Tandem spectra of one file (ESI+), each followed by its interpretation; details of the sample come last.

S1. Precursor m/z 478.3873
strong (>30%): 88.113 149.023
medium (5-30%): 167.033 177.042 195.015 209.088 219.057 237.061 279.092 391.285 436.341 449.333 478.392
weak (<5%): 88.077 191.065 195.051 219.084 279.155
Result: Ion formula probably C29H52NO4+. Retention 8.4 min.
Assigned peaks: 88.113 C5H14N+; 149.023 C8H5O3+; 167.033 C8H7O4+; 391.285 C24H39O4+ (loss of C5H13N); 436.341 C26H46NO4+ (loss of C3H6); 478.392 C29H52NO4+ (precursor)

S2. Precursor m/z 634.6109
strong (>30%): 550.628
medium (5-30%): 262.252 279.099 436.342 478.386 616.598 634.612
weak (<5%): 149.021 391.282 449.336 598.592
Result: Probably Cer 41:2;O2, C41H79NO3, as [M+H]+. This scan alone may not settle the call. Retention 8.4 min.
Assigned peaks: 262.252 C18H32N+; 550.628 C38H80N+ (loss of C3O3); 616.598 C41H78NO2+ (loss of H2O); 634.612 C41H80NO3+ (precursor)

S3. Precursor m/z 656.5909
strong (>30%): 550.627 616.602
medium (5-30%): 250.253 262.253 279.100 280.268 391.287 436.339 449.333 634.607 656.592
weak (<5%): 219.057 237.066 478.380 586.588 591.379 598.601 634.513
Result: Likely inorganic or metal-containing ion. Retention 8.4 min.

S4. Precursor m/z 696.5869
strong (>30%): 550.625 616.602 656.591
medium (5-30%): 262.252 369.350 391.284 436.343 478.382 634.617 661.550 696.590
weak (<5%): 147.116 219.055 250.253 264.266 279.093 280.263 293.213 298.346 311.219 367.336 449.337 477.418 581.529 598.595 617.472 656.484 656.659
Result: Ion formula probably C45H78NO4+. This scan alone may not settle the call. Retention 8.4 min.

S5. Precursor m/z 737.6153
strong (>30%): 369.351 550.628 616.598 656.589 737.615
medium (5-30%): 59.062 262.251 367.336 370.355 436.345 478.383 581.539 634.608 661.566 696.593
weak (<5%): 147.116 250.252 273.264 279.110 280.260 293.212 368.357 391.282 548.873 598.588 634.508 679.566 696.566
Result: Tentative formulas, best first: C40H86N2O7P+ 0.09. Retention 8.4 min.

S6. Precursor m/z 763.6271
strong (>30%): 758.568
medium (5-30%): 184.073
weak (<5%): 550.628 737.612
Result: Ion formula probably C42H88N2O7P+. Some main peaks are unassigned, so the spectrum may be mixed. Retention 8.4 min.

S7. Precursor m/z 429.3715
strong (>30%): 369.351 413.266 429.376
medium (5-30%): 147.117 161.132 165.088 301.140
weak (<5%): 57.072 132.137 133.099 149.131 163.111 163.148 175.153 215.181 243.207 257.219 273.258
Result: Ion formula probably C29H49O2+. May be an in-source fragment. Some main peaks are unassigned, so the spectrum may be mixed. Retention 8.4 min.

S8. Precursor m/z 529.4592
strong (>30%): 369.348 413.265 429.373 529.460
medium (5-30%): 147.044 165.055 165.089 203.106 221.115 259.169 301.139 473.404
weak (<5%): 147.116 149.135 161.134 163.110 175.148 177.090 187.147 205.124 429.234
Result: Ion formula probably C35H61O3+. This scan alone may not settle the call. Retention 8.4 min.

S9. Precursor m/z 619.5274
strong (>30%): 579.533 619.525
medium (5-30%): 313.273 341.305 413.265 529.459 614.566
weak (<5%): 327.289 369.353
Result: Ion formula probably C37H72NaO5+. Retention 8.5 min.
Assigned peaks: 313.273 C19H37O3+; 341.305 C21H41O3+; 619.525 C37H72NaO5+ (precursor)

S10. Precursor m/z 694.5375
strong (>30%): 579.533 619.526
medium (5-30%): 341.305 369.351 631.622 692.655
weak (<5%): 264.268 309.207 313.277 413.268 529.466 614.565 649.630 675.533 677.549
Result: The ion is C37H77NO8P+. Retention 8.5 min.

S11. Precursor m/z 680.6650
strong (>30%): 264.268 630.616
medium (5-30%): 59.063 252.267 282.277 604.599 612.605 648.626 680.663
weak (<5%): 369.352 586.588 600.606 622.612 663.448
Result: Likely inorganic or metal-containing ion. This scan alone may not settle the call. Retention 8.5 min.

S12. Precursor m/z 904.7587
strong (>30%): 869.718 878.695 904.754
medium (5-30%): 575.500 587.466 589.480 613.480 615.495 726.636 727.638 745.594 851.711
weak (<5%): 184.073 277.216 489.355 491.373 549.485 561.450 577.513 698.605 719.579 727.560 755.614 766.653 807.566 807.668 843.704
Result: The ion is C55H102NO8+. This scan alone may not settle the call. Retention 8.5 min.

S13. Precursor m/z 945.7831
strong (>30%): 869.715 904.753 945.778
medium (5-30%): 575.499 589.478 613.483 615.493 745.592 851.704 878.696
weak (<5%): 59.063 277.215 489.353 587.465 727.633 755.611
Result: Ion formula probably C57H105N2O8+. Another ion of the same compound would help confirm this. Retention 8.5 min.
Assigned peaks: 615.493 C34H67N2O7+; 745.592 C46H81O7+; 851.704 C50H95N2O8+ (loss of C7H10); 869.715 C54H95NO7+•; 904.753 C55H102NO8+ (loss of C2H3N); 945.778 C57H105N2O8+ (precursor)

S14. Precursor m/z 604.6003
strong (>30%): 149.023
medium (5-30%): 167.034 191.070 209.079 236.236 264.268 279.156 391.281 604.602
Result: Ion formula probably C40H78NO2+. Some main peaks are unassigned, so the spectrum may be mixed. Retention 8.5 min.

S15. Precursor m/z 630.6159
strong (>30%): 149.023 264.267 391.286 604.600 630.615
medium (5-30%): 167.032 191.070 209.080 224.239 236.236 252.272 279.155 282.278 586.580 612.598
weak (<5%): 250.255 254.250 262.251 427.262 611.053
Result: Ion formula probably C42H80NO2+. This scan alone may not settle the call. Retention 8.5 min.

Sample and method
Sample: run type: pooled QC
Dataset: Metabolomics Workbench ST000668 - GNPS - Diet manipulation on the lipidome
